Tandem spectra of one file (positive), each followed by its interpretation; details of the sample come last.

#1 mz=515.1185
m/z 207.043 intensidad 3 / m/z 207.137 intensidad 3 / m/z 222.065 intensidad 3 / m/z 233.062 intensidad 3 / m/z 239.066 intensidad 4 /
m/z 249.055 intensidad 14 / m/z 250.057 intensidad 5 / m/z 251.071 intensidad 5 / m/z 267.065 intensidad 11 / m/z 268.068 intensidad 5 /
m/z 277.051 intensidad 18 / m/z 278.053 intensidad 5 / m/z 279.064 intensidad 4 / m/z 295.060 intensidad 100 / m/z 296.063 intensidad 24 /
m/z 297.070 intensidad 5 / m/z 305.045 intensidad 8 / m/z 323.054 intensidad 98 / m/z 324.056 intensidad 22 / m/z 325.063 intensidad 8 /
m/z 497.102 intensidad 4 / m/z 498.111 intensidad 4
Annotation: Candidate ion formulas, none certain: C19H24N4O11P+ (score 0.09, explains 94%). RT 3.2 min.

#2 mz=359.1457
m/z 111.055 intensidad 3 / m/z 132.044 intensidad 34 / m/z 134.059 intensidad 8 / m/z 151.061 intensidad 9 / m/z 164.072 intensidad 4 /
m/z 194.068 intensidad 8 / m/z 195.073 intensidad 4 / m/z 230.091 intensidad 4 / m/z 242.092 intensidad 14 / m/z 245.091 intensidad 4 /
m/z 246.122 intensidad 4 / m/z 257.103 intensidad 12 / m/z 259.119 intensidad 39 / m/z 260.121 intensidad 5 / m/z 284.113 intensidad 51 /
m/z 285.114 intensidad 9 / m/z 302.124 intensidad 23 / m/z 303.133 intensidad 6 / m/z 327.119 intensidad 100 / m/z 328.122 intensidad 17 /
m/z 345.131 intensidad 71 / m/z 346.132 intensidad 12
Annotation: Losses from the precursor: CH4O to 327.119, C2H5NO2 to 284.113. RT 3.2 min.

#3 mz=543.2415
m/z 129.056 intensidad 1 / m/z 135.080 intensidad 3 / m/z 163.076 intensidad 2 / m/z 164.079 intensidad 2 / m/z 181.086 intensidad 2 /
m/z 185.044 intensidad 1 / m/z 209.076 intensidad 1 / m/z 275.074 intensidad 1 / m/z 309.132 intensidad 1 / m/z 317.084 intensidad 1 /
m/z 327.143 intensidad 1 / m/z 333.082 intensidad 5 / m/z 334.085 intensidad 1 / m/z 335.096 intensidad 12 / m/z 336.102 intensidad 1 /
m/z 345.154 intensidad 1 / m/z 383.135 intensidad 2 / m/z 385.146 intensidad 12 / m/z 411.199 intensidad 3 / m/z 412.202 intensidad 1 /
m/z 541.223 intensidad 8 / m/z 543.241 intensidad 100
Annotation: Losses from the precursor: C5H8O4 to 411.199. Best ion formula, uncertain: C24H40NaO12+. RT 3.3 min.

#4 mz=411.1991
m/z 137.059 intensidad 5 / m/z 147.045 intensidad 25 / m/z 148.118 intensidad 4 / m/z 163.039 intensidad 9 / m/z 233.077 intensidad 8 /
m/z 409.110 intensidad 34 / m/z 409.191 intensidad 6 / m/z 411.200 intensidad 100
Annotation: Best ion formula, uncertain: C19H32NaO8+. This scan alone may not settle the call. RT 3.4 min.
Chance of each structure for C19H32O8 [M+Na]+: 0.20 Dihydroroseoside, CC(C=CC1(O)C(C)CC(=O)CC1(C)C)OC1OC(CO)C(O)C(O)C1O | 0.03 Rehmaionoside C, CC(=O)C=CC1(O)C(C)(C)CCCC1(C)OC1OC(CO)C(O)C(O)C1O | 0.77 not listed

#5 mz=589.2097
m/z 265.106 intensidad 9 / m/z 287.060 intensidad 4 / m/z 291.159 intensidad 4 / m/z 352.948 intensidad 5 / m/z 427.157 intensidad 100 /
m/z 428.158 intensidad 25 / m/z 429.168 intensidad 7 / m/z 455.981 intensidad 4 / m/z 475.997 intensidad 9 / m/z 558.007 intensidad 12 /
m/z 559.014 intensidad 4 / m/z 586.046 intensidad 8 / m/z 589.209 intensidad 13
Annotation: Losses from the precursor: C6H10O5 to 427.157. Likely formula C24H38O15 ([M+Na]+, ion C24H38NaO15+). RT 3.4 min.
Chance of each structure for C24H38O15 [M+Na]+: 0.13 CC(=CC=CCC(C)C(O)CC(=O)O)C(=O)OCC1OC(OC2(CO)OC(CO)C(O)C2O)C(O)C(O)C1O | 0.87 not listed

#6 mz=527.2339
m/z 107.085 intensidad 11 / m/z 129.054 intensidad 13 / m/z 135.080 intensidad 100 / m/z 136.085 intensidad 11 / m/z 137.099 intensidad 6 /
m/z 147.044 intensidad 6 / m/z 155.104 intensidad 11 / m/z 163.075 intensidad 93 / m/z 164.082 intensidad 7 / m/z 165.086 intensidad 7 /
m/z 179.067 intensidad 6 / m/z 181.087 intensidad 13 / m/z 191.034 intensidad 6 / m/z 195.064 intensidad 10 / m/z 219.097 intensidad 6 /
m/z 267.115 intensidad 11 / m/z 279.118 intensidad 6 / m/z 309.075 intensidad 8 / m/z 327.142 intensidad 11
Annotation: Low-mass fragments fit 135.080 C9H11O+, 107.085 C8H11+. RT 3.4 min.

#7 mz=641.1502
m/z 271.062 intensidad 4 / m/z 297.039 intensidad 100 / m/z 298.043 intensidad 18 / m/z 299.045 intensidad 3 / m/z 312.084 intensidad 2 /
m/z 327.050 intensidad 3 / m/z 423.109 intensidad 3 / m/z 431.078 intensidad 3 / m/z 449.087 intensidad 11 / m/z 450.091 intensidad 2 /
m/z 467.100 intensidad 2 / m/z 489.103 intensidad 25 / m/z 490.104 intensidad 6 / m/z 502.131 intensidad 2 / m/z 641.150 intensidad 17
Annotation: Likely formula C31H28O15 ([M+H]+, ion C31H29O15+). RT 3.5 min.

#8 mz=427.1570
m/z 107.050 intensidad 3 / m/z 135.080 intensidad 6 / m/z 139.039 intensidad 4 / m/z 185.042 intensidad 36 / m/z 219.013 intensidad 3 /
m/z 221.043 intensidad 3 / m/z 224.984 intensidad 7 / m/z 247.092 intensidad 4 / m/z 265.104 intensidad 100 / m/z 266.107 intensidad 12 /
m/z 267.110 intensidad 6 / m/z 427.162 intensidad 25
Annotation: Losses from the precursor: C6H10O5 to 265.104. Best ion formula, uncertain: C18H28NaO10+. RT 3.5 min.
Chance of each structure for C18H28O10 [M+Na]+: 0.16 CC(=CC=CCC(C)C(O)CC(=O)O)C(=O)OC1OC(CO)C(O)C(O)C1O | 0.84 not listed

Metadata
Source given for the study: food metagenome
Mass spectrometer: maXis
Extract: ethanol
Method: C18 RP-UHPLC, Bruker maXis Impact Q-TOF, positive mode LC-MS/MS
Material: food and beverage
Data set: Global Foodomics dataset 3500
MassIVE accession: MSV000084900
